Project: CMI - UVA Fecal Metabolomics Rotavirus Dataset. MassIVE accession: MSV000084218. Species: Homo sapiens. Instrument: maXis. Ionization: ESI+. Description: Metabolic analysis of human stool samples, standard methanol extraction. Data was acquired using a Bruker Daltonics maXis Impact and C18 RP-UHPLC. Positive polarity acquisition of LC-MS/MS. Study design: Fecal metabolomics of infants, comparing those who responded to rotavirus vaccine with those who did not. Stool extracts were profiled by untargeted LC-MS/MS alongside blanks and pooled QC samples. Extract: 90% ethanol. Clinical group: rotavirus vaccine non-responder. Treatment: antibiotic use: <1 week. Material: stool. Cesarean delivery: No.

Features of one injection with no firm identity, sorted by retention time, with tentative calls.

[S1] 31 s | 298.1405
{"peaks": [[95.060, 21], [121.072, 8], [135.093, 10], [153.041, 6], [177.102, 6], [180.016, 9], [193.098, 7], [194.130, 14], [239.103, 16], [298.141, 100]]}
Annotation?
Best ion formula, uncertain: C13H20N3O5+.
Peak assignments: 298.141: C13H20N3O5+ (precursor); 239.103: C11H15N2O4+ loss of C2H5NO; 194.130: C10H16N3O+; 193.098: C10H13N2O2+; 177.102: C10H13N2O+; 135.093: C8H11N2+; 95.060: C5H7N2+

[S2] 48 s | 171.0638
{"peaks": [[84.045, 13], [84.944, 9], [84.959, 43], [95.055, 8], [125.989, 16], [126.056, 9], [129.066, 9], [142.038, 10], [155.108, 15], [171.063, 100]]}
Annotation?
Best ion formula, uncertain: C6H12NaO4+. This ion alone may not settle the call.

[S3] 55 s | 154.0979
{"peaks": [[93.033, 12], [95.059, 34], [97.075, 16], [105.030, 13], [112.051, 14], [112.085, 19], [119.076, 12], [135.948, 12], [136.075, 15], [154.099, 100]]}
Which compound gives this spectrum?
Likely formula C7H11N3O ([M+H]+, ion C7H12N3O+).

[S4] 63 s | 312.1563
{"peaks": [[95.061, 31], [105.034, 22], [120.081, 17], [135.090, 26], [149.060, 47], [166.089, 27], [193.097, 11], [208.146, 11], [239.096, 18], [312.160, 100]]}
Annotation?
Low-mass fragments fit 120.081 C8H10N+, 95.061 C5H7N2+.

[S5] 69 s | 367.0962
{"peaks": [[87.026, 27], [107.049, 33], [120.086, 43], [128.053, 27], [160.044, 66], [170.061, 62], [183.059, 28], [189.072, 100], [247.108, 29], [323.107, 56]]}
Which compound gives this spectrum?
Neutral losses: CO2 to 323.107.

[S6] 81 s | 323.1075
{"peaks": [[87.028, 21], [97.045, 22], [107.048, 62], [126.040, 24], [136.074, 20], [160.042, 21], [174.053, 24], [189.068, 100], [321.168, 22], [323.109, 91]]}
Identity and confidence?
Unknown.

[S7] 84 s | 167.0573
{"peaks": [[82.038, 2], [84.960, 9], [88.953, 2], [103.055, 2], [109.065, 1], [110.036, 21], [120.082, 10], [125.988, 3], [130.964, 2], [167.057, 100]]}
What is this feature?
[M+H]+ of C6H6N4O2; best candidate, uncertain: 1-Methylxanthine, Cn1c(=O)[nH]c2nc[nH]c2c1=O.

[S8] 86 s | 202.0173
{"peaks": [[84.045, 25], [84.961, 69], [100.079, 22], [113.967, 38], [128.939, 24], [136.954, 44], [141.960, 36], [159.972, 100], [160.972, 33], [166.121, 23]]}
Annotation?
Reads as inorganic or metal-containing ion.

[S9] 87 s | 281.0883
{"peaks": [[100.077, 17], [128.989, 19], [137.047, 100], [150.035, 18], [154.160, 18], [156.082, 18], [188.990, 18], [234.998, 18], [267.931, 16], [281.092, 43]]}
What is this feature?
Low-mass fragments fit 100.077 C5H10NO+.

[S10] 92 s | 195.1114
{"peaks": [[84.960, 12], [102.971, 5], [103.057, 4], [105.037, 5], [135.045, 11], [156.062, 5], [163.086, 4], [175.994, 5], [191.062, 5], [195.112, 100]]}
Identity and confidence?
Ion formula C8H16N2NaO2+; adduct and structure open. This ion alone may not settle the call.

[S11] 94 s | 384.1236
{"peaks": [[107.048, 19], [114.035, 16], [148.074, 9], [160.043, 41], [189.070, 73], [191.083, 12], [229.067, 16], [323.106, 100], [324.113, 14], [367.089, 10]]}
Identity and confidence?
Best ion formula, uncertain: C16H22N3O6S+. A better scan would help confirm this.
Peak assignments: 323.106: C15H19N2O4S+ loss of CH3NO2; 229.067: C12H11N3S+•; 191.083: C10H11N2O2+; 160.043: C6H10NO2S+; 107.048: C5H5N3+•

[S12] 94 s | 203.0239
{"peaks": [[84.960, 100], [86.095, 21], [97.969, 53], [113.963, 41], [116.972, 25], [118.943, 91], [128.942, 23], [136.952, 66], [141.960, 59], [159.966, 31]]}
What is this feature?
No annotation.

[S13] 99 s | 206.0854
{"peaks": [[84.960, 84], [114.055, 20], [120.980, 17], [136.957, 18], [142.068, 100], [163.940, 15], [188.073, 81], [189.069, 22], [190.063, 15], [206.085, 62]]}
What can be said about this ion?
Best ion formula, uncertain: C8H16NO3S+. This spectrum alone may not be enough to confirm it. Much of the strong signal is not assigned to this ion.

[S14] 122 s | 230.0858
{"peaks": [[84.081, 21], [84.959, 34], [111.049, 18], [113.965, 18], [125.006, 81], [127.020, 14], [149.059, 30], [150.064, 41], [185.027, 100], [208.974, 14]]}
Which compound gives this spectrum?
Likely formula C10H15NO3S ([M+H]+, ion C10H16NO3S+).
Peak assignments: 185.027: C8H9O3S+ loss of C2H7N; 149.059: C9H9O2+ loss of CH7NOS; 125.006: C6H5OS+; 113.965: C3NO2S+; 84.081: C5H10N+

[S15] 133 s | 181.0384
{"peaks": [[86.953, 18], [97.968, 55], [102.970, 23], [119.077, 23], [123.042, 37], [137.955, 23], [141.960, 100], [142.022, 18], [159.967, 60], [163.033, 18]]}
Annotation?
Reads as inorganic or metal-containing ion. A better scan would help confirm this.

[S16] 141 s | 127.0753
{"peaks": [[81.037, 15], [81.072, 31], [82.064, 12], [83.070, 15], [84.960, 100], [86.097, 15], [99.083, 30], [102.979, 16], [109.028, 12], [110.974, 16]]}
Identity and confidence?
No annotation.

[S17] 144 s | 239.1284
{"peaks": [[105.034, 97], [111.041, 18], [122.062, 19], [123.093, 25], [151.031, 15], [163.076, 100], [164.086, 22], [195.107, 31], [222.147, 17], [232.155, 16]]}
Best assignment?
Best ion formula, uncertain: C13H19O4+. Much of the strong signal is not assigned to this ion.

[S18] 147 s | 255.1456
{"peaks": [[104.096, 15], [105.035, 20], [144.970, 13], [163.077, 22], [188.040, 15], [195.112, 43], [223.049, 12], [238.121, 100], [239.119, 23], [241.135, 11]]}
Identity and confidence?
Ion formula C11H19N4O3+; adduct and structure open. A better scan would help confirm this.

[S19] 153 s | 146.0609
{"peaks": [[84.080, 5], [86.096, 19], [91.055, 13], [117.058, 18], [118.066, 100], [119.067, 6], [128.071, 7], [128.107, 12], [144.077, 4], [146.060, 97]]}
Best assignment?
Ion formula C9H8NO+; adduct and structure open. A better scan would help confirm this.
Peak assignments: 146.060: C9H8NO+ (precursor); 118.066: C8H8N+ loss of CO; 117.058: C8H7N+•; 91.055: C7H7+ loss of C2HNO

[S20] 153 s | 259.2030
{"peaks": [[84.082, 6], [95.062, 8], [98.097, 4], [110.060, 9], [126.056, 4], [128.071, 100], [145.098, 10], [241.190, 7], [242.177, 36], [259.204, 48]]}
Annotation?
Likely formula C13H26N2O3 ([M+H]+, ion C13H27N2O3+).
Peak assignments: 259.204: C13H27N2O3+ (precursor); 242.177: C13H24NO3+ loss of NH3; 145.098: C6H13N2O2+; 128.071: C6H10NO2+; 110.060: C6H8NO+; 84.082: C5H10N+

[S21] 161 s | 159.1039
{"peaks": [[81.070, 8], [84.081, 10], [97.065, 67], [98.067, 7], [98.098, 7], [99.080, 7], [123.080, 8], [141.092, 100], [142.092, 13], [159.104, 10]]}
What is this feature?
Neutral losses: H2O to 141.092. Low-mass fragments fit 141.092 C8H13O2+, 98.098 C6H12N+, 81.070 C6H9+.

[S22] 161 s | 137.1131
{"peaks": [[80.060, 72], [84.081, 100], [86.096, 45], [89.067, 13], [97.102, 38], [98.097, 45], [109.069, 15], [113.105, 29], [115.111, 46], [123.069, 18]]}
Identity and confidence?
No confident match or formula.

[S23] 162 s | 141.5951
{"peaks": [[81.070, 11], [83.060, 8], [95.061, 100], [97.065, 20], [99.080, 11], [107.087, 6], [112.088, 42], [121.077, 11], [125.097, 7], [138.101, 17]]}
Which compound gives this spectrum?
No annotation.

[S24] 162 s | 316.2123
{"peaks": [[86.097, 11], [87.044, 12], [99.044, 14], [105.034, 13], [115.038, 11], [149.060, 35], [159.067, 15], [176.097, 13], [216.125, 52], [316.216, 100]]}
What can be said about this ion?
Low-mass fragments fit 87.044 C4H7O2+, 86.097 C5H12N+.

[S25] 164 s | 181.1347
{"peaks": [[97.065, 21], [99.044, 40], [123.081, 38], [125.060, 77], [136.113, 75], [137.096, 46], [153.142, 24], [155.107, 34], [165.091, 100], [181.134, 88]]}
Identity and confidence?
Best ion formula, uncertain: C10H17N2O+. This spectrum alone may not be enough to confirm it.

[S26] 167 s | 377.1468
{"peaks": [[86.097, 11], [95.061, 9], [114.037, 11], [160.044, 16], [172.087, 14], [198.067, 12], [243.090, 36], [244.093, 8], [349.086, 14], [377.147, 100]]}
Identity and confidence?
[M+H]+ of C17H20N4O6; best candidate, uncertain: Riboflavin, Cc1cc2nc3c(=O)[nH]c(=O)nc-3n(CC(O)C(O)C(O)CO)c2cc1C. Class: Pteridines and derivatives.
Peak assignments: 377.147: C17H21N4O6+ (precursor); 243.090: C14H13NO3+•; 198.067: C11H8N3O+; 172.087: C10H10N3+; 95.061: C5H7N2+; 86.097: C5H12N+
Chance of each structure for C17H20N4O6 [M+H]+: Riboflavin, Cc1cc2nc3c(=O)[nH]c(=O)nc-3n(CC(O)C(O)C(O)CO)c2cc1C 58%; Cc1ccc2c(nc3c(=O)[nH]c(=O)nc-3n2CC(O)C(O)C(O)CO)c1C 12%; Cc1ccc2nc3c(=O)[nH]c(=O)nc-3n(CC(O)C(O)C(O)CO)c2c1C 3%; not listed 27%

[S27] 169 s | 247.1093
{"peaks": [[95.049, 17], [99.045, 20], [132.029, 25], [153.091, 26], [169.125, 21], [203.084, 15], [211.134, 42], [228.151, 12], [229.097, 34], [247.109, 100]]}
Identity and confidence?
Best ion formula, uncertain: C13H15N2O3+.

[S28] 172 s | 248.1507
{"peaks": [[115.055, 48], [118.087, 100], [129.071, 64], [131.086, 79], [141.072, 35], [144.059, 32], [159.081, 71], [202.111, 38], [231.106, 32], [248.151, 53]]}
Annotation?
Best ion formula, uncertain: C11H22NO5+. A better scan would help confirm this. Much of the strong signal is not assigned to this ion.

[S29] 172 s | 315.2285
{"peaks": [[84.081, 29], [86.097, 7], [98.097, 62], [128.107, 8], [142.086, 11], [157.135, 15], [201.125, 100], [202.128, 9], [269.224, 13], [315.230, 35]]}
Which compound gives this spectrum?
Best ion formula, uncertain: C16H31N2O4+.
Peak assignments: 315.230: C16H31N2O4+ (precursor); 269.224: C15H29N2O2+ loss of CH2O2; 201.125: C9H17N2O3+; 157.135: C8H17N2O+; 142.086: C7H12NO2+; 128.107: C7H14NO+; 98.097: C6H12N+; 86.097: C5H12N+; 84.081: C5H10N+

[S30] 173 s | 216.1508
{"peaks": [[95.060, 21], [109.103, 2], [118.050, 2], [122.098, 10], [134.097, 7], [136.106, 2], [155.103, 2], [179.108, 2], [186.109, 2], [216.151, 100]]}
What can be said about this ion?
Low-mass fragments fit 134.097 C9H12N+.
